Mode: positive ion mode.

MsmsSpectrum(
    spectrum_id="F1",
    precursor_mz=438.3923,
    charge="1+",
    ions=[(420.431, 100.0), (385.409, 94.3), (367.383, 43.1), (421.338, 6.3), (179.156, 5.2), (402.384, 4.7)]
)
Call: Ion formula C27H52NO3+; adduct and structure open. A better scan would help confirm this. Some main peaks are unassigned, so the spectrum may be mixed. RT = 1270 s

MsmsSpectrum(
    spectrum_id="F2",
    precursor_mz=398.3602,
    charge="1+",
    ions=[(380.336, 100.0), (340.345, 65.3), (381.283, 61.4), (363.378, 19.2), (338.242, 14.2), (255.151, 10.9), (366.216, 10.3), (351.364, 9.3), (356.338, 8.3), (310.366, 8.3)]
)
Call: Ion formula probably C24H48NO3+. A better scan would help confirm this. Some main peaks are unassigned, so the spectrum may be mixed. RT = 1292 s

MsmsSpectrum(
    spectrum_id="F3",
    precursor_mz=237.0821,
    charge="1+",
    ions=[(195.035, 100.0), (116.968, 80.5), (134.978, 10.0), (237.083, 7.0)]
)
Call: Reads as calcium adduct ion (CaC8H21O3S+). RT = 1325 s

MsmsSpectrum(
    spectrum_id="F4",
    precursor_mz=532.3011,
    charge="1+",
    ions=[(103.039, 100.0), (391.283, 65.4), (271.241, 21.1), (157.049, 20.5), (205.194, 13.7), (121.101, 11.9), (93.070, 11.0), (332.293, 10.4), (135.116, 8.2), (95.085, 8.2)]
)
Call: Likely formula C26H46NO8P ([M+H]+, ion C26H47NO8P+). Likely class: Glycerophospholipids. RT = 1278 s.
Peak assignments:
93.070 C7H9+
95.085 C7H11+
103.039 C4H7O3+
121.101 C9H13+
135.116 C10H15+
157.049 C7H9O4+
205.194 C15H25+
271.241 C20H31+
332.293 C22H38NO+
391.283 C24H39O4+

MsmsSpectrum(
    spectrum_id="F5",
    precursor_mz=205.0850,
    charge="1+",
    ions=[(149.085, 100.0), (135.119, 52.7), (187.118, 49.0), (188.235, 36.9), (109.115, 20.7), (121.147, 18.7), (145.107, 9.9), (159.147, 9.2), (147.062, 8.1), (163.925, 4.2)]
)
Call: Ion formula C12H13O3+; adduct and structure open. A better scan would help confirm this. Some main peaks are unassigned, so the spectrum may be mixed. RT = 1319 s

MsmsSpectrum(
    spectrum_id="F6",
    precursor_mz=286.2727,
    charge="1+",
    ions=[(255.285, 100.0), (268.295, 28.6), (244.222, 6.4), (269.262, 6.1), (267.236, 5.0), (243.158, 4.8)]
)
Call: Ion formula probably C17H36NO2+. Some main peaks are unassigned, so the spectrum may be mixed. RT = 1302 s

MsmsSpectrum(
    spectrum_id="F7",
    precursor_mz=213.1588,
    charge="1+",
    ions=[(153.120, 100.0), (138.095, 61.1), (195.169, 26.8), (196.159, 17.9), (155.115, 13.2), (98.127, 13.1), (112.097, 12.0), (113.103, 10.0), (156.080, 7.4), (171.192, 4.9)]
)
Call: Ion formula C11H21N2O2+; adduct and structure open. A better scan would help confirm this. Some main peaks are unassigned, so the spectrum may be mixed. RT = 1313 s

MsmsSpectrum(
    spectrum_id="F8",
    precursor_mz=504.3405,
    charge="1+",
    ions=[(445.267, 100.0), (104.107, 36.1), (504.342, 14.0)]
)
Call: Tentatively the lipid LPC O-16:0 (C24H52NO6P, [M+Na]+). RT = 1339 s.
Peak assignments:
104.107 C5H14NO+
445.267 C21H43NaO6P+ (C3H9N lost)
504.342 C24H52NNaO6P+ precursor

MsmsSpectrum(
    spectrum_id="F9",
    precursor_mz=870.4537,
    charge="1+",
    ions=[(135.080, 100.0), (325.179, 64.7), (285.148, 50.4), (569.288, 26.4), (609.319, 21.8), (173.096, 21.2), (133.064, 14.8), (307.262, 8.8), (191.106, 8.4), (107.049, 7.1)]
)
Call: Likely formula C54H60O9 ([M+NH4]+, ion C54H64NO9+). Likely class: Benzene and substituted derivatives. RT = 1326 s.
Chance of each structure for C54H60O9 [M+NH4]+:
CC1(C)c2ccc(cc2)OCC(O)COc2ccc(cc2)C(C)(C)c2ccc(cc2)OCC(O)COc2ccc(cc2)C(C)(C)c2ccc(cc2)OCC(O)COc2ccc1cc2 (0.16)
CC(C)(c1ccc(O)cc1)c1ccc(OCC(O)COc2ccc(C(C)(C)c3ccc(OCC(O)COc4ccc(C(C)(C)c5ccc(OCC6CO6)cc5)cc4)cc3)cc2)cc1 (in silico) (0.06)
C=C(C)c1ccccc1OCC(O)COc1ccc(C(C)(C)c2ccc(OCC(O)COc3ccc(C(C)(C)c4ccc(OCC(O)COc5ccccc5)cc4)cc3)cc2)cc1 (in silico) (0.03)
other (0.75)
Peak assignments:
107.049 C7H7O+
133.064 C9H9O+
135.080 C9H11O+
173.096 C12H13O+
191.106 C12H15O2+
285.148 C18H21O3+
307.262 C20H35O2+
325.179 C21H25O3+
569.288 C36H41O6+
609.319 C39H45O6+

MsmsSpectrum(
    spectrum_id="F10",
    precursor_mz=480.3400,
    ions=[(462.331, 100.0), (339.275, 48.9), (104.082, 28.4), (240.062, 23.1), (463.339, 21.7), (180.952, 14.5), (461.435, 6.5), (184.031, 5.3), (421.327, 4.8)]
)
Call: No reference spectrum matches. Formula candidates: C26H46N3O5+ 0.47. Losses from the precursor: H2O to 462.331. Small ions: 104.082 C3H10N3O+. RT = 1339 s

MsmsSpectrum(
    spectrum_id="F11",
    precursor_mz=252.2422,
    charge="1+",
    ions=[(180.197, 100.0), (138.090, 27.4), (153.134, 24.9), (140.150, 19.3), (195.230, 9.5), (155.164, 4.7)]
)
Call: Ion formula C15H30N3+; adduct and structure open. A better scan would help confirm this. Some main peaks are unassigned, so the spectrum may be mixed. RT = 1300 s

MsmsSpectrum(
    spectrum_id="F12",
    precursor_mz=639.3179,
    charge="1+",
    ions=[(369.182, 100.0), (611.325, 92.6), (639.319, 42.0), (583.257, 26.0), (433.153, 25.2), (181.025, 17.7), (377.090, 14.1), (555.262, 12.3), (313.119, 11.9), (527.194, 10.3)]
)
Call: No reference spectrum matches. Formula candidates: C33H53O8P2+ 0.63. Top candidate: [M+H]+ of C33H52O8P2. If C33H53O8P2+: fragment formulas: 611.325 C32H53O7P2+, 583.257 C29H45O8P2+, 555.262 C28H45O7P2+, 527.194 C25H37O8P2+, 433.153 C19H31O7P2+, 377.090 C15H23O7P2+, 369.182 C19H30O5P+, 313.119 C15H22O5P+, 181.025 C5H10O5P+. Losses from the precursor: CO to 611.325, C4H8 to 583.257. RT = 1289 s

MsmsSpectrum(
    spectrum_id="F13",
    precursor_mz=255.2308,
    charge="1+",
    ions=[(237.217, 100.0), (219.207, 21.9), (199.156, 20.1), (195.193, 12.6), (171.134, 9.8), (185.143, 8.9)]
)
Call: Likely formula C16H30O2 ([M+H]+, ion C16H31O2+). RT = 1342 s

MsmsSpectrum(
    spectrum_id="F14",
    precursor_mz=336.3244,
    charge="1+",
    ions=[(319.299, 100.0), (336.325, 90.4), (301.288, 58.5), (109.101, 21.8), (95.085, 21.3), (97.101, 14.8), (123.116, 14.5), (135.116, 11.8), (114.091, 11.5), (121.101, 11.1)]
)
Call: Ion formula C22H42NO+; adduct and structure open. RT = 1298 s.
Peak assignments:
95.085 C7H11+
97.101 C7H13+
109.101 C8H13+
114.091 C6H12NO+
121.101 C9H13+
123.116 C9H15+
135.116 C10H15+
301.288 C22H37+ (H2O + NH3 lost)
319.299 C22H39O+ (NH3 lost)
336.325 C22H42NO+ precursor

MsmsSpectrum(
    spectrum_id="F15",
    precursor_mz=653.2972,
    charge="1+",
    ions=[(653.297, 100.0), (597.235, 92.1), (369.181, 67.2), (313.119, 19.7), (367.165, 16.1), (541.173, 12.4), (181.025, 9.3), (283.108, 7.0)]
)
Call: Ion formula probably C33H51O9P2+. RT = 1272 s.
Peak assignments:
181.025 C5H10O5P+
283.108 C14H20O4P+
313.119 C15H22O5P+
369.181 C19H30O5P+
541.173 C25H35O9P2+
597.235 C29H43O9P2+ (C4H8 lost)
653.297 C33H51O9P2+ precursor

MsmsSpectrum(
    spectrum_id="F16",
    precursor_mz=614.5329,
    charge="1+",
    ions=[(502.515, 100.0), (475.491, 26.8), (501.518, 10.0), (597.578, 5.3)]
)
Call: Likely inorganic or metal-containing ion. A better scan would help confirm this. RT = 1288 s

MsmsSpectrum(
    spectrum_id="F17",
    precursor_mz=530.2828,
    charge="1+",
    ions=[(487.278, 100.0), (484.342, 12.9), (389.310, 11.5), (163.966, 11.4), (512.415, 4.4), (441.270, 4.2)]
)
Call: Likely formula C24H46NO8P ([M+Na]+, ion C24H46NNaO8P+). Likely class: Glycerophospholipids. A better scan would help confirm this. RT = 1303 s.
Chance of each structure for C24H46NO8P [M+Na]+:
CCCCCCCCC=CCCCCCCCC(=O)OCC(COP(=O)(O)OCCN)OC=O (in silico) (0.06)
CCCCCCCCC=CCCCCCCCC(=O)OC(COC=O)COP(=O)(O)OCCN (in silico) (0.04)
other (0.90)
Peak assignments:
487.278 C23H45NaO7P+ (HNCO lost)

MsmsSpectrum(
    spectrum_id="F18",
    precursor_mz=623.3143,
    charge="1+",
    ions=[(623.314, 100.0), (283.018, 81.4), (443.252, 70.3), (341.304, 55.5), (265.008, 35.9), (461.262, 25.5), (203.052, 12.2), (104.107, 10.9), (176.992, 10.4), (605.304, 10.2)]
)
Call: Probably LPI 18:0, C27H53O12P, as [M+Na]+. RT = 1270 s.
Peak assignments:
176.992 C3H7NaO5P+
203.052 C6H12NaO6+
265.008 C6H11NaO8P+
283.018 C6H13NaO9P+
341.304 C21H41O3+
443.252 C21H41NaO6P+
461.262 C21H43NaO7P+
605.304 C27H51NaO11P+ (H2O lost)
623.314 C27H53NaO12P+ precursor

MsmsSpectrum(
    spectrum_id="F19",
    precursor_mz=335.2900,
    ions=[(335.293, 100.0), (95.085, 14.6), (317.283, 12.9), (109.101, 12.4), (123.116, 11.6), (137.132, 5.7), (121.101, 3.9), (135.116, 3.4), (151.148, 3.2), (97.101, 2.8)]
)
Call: Ion formula probably C22H39O2+. RT = 1334 s.
Peak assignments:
95.085 C7H11+
97.101 C7H13+
109.101 C8H13+
121.101 C9H13+
123.116 C9H15+
135.116 C10H15+
137.132 C10H17+
151.148 C11H19+
317.283 C22H37O+ (H2O lost)
335.293 C22H39O2+ precursor

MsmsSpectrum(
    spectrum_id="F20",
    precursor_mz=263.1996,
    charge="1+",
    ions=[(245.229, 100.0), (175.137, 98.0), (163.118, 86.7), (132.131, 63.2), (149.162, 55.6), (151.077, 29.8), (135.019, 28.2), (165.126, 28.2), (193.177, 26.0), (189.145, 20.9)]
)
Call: Ion formula C17H27O2+; adduct and structure open. A better scan would help confirm this. Some main peaks are unassigned, so the spectrum may be mixed. RT = 1266 s

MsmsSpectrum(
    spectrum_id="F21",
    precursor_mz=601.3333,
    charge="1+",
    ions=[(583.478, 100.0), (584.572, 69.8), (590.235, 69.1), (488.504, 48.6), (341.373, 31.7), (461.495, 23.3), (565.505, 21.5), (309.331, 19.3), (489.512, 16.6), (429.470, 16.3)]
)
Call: Ion formula C27H54O12P+; adduct and structure open. Another ion of the same compound would help confirm this. Some main peaks are unassigned, so the spectrum may be mixed. RT = 1268 s

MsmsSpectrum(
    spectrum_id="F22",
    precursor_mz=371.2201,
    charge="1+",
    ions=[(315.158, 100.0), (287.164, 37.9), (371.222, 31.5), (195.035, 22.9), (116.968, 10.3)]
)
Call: Ion formula probably C23H31O4+. RT = 1296 s.
Peak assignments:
287.164 C18H23O3+ (C5H8O lost)
315.158 C19H23O4+ (C4H8 lost)
371.222 C23H31O4+ precursor

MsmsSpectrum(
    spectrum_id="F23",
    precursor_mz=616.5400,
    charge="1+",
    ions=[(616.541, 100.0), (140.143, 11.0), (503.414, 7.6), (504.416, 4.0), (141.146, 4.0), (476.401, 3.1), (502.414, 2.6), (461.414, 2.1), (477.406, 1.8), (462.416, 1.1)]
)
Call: Likely inorganic or metal-containing ion. A better scan would help confirm this. RT = 1265 s

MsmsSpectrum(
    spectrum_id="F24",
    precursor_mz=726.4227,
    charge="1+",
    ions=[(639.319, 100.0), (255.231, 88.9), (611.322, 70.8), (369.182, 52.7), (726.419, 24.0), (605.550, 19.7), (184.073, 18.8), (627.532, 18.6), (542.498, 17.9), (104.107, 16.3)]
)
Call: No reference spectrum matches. Formula candidates: C34H64NO15+ 0.56. If C34H64NO15+: fragments: 639.319 C29H51O15+, 611.322 C28H51O14+, 369.182 C26H25O2+, 255.231 C16H31O2+. RT = 1303 s

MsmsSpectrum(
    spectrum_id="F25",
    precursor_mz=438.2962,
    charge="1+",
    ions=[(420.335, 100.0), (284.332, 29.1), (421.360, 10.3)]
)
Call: Ion formula C21H45NO6P+; adduct and structure open. A better scan would help confirm this. Some main peaks are unassigned, so the spectrum may be mixed. RT = 1346 s

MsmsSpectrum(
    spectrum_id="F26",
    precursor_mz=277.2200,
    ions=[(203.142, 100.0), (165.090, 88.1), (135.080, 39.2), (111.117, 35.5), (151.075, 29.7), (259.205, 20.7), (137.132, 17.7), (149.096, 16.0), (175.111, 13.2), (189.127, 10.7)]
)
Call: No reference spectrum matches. No confident formula. RT = 1346 s

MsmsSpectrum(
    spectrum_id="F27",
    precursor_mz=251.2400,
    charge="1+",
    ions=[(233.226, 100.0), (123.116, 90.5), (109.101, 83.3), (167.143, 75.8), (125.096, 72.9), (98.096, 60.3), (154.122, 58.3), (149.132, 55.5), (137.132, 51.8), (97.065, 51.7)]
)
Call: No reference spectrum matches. No confident formula. RT = 1340 s

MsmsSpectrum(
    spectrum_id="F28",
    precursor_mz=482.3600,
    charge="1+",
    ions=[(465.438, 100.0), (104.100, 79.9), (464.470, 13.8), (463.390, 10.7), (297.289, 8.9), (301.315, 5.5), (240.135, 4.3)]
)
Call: Ion formula C24H53NO6P+; adduct and structure open. A better scan would help confirm this. Some main peaks are unassigned, so the spectrum may be mixed. RT = 1329 s

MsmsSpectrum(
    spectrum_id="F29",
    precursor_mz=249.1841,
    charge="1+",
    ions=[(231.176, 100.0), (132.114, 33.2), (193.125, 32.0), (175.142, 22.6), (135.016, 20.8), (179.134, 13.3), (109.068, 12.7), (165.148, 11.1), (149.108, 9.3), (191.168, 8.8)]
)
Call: Ion formula probably C16H25O2+. A better scan would help confirm this. RT = 1312 s

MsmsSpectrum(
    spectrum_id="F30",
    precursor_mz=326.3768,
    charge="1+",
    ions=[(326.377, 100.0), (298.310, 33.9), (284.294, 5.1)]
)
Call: Ion formula probably C22H48N+. A better scan would help confirm this. RT = 1282 s

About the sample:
Organism or sample type: Homo sapiens
Mass spectrometer: LTQ Orbitrap Velos
Study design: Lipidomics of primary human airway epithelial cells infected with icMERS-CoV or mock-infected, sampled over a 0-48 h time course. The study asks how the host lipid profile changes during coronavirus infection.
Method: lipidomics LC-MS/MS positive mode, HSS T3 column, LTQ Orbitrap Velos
Time: 24 h
Treatment: icMERS-CoV infection
Material: primary human airway epithelial cells
Data set: Primary human airway epithelial cells lipidome response to an icMERS coronavirus MHAE003
MassIVE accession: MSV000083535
